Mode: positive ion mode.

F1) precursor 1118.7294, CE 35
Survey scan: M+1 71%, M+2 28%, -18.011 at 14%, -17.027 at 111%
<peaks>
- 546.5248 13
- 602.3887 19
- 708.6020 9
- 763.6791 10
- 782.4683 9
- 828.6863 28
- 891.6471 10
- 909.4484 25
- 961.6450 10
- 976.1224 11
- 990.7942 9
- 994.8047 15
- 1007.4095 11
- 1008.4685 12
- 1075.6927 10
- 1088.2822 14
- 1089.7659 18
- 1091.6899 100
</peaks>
Best ion formula, uncertain: C60H96N9O11+. Another ion of the same compound would help confirm this. Observed at 49.9 min.

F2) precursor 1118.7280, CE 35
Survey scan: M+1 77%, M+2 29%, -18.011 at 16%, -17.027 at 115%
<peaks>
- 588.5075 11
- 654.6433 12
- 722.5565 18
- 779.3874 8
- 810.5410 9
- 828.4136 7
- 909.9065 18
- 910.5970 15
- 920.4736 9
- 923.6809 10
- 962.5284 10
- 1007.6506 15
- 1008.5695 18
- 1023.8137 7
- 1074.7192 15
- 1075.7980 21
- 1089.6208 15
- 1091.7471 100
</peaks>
Best ion formula, uncertain: C60H96N9O11+. Another ion of the same compound would help confirm this. Much of the strong signal is not assigned to this ion. Observed at 49.9 min.

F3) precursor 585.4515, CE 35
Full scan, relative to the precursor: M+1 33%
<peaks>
- 255.2414 4
- 311.1272 5
- 313.2922 5
- 335.3380 7
- 395.2092 5
- 423.2640 4
- 447.3264 6
- 461.4363 5 = C31H57O2+
- 473.3358 5
- 475.4044 19
- 487.4177 6 = C32H55O3+ (C5H6O2 lost)
- 493.4354 44
- 501.2231 7
- 511.2784 19
- 515.3272 6
- 529.3265 9
- 549.4355 9 = C37H57O3+ (2 H2O lost)
- 567.4426 100 = C37H59O4+ (H2O lost)
</peaks>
Best ion formula, uncertain: C37H61O5+. Observed at 49.9 min.

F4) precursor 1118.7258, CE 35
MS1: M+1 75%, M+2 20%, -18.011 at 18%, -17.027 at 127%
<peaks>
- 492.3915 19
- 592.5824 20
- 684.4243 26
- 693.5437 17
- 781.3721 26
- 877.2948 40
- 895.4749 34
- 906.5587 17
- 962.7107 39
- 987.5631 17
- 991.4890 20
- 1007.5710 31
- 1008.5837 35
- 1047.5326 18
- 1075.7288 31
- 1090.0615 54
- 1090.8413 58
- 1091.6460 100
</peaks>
Best ion formula, uncertain: C60H96N9O11+. Another ion of the same compound would help confirm this. Much of the strong signal is not assigned to this ion. Observed at 49.9 min.

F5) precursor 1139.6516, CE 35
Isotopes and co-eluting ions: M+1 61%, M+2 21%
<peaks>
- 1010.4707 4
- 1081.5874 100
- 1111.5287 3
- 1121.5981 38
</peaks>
Tentatively Aureobasidin A, CCC(C)C1NC(=O)C2CCCN2C(=O)C(Cc2ccccc2)N(C)C(=O)C(Cc2ccccc2)NC(=O)C(C(C)C)N(C)C(=O)C(C(C)CC)OC(=O)C(C(C)(C)O)N(C)C(=O)C(CC(C)C)NC(=O)C(C(C)C)N(C)C1=O or a related isomer (C60H92N8O11, [M+K]+). Another ion of the same compound would help confirm this. Observed at 49.9 min.

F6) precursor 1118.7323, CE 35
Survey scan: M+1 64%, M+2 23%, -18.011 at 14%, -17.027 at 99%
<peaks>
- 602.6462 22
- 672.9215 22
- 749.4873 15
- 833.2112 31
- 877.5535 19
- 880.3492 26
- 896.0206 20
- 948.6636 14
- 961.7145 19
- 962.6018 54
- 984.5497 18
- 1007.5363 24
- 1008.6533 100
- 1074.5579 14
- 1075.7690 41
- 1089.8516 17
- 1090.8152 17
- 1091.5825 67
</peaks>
Best ion formula, uncertain: C60H96N9O11+. Another ion of the same compound would help confirm this. Much of the strong signal is not assigned to this ion. Observed at 50.0 min.

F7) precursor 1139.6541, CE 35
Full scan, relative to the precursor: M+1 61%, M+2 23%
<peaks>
- 1010.5264 4
- 1081.5765 100 = C56H82KN8O11+ (C4H10 lost)
- 1121.5840 37
</peaks>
Tentatively Aureobasidin A, CCC(C)C1NC(=O)C2CCCN2C(=O)C(Cc2ccccc2)N(C)C(=O)C(Cc2ccccc2)NC(=O)C(C(C)C)N(C)C(=O)C(C(C)CC)OC(=O)C(C(C)(C)O)N(C)C(=O)C(CC(C)C)NC(=O)C(C(C)C)N(C)C1=O or a related isomer (C60H92N8O11, [M+K]+). Another ion of the same compound would help confirm this. Observed at 50.0 min.

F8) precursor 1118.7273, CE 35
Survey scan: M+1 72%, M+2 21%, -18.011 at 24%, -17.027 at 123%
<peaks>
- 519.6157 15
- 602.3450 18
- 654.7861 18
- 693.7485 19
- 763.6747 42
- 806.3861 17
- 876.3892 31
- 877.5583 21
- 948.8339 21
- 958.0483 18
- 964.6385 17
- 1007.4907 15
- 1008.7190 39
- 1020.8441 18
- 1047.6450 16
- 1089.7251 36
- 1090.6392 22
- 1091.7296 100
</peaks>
Best ion formula, uncertain: C60H96N9O11+. Another ion of the same compound would help confirm this. Much of the strong signal is not assigned to this ion. Observed at 50.0 min.

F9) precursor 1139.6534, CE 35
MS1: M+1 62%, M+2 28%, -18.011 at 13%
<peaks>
- 1010.6205 4
- 1081.5862 100
- 1111.5630 3
- 1121.6370 39 = C60H90KN8O10+ (H2O lost)
</peaks>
Tentatively Aureobasidin A, CCC(C)C1NC(=O)C2CCCN2C(=O)C(Cc2ccccc2)N(C)C(=O)C(Cc2ccccc2)NC(=O)C(C(C)C)N(C)C(=O)C(C(C)CC)OC(=O)C(C(C)(C)O)N(C)C(=O)C(CC(C)C)NC(=O)C(C(C)C)N(C)C1=O or a related isomer (C60H92N8O11, [M+K]+). Another ion of the same compound would help confirm this. Observed at 50.0 min.

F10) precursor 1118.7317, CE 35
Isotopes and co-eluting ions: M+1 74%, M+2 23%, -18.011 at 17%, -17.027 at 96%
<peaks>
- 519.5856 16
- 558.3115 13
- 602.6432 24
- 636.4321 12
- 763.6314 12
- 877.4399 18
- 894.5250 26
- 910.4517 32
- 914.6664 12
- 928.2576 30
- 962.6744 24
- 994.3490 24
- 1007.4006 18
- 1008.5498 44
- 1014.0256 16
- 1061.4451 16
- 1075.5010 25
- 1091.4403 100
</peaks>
Best ion formula, uncertain: C60H96N9O11+. Another ion of the same compound would help confirm this. Much of the strong signal is not assigned to this ion. Observed at 51.1 min.

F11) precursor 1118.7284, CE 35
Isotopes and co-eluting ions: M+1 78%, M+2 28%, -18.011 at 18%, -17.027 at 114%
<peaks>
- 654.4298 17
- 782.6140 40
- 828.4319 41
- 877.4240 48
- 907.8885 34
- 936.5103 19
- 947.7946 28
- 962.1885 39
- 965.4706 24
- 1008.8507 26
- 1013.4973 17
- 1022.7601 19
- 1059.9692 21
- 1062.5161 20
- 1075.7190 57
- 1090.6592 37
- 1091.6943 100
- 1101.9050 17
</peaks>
Best ion formula, uncertain: C60H96N9O11+. Another ion of the same compound would help confirm this. Much of the strong signal is not assigned to this ion. Observed at 51.2 min.

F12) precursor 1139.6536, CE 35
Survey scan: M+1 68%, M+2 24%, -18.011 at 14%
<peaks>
- 1010.5752 5
- 1053.5842 4
- 1081.5984 100 = C58H86KN6O11+ (C2H6N2 lost)
- 1121.6057 38
</peaks>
[M+K]+ of C60H92N8O11; probably Aureobasidin A, CCC(C)C1NC(=O)C2CCCN2C(=O)C(Cc2ccccc2)N(C)C(=O)C(Cc2ccccc2)NC(=O)C(C(C)C)N(C)C(=O)C(C(C)CC)OC(=O)C(C(C)(C)O)N(C)C(=O)C(CC(C)C)NC(=O)C(C(C)C)N(C)C1=O or a near isomer. Another ion of the same compound would help confirm this. Observed at 51.2 min.

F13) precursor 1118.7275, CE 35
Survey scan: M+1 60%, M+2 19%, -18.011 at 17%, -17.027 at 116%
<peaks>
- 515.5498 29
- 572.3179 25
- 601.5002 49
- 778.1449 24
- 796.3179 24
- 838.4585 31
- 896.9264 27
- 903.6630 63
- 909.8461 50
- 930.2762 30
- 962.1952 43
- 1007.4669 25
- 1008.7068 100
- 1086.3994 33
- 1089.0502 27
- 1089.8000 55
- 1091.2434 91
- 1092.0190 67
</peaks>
Best ion formula, uncertain: C60H96N9O11+. Another ion of the same compound would help confirm this. Much of the strong signal is not assigned to this ion. Observed at 51.2 min.

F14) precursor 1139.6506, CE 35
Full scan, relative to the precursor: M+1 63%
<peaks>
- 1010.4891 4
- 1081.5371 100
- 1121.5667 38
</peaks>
Best ion formula, uncertain: C60H92KN8O11+. Another ion of the same compound would help confirm this. Much of the strong signal is not assigned to this ion. Observed at 51.2 min.

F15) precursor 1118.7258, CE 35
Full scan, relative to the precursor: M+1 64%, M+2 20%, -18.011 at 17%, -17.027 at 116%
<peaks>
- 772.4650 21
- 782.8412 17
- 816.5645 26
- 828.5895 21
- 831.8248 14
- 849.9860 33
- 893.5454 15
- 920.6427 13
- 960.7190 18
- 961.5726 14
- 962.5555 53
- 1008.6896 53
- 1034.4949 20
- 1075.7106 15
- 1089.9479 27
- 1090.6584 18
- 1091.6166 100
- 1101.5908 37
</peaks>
Best ion formula, uncertain: C60H96N9O11+. Another ion of the same compound would help confirm this. Much of the strong signal is not assigned to this ion. Observed at 51.2 min.

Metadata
Study organism: Brassica oleracea var. capitata
Acquired on: LTQ-FT (Thermo Fisher Scientific)
Run details: tissue: leaf; cultivar: Hatukoi; organism: Brassica oleracea var. capitata
Title: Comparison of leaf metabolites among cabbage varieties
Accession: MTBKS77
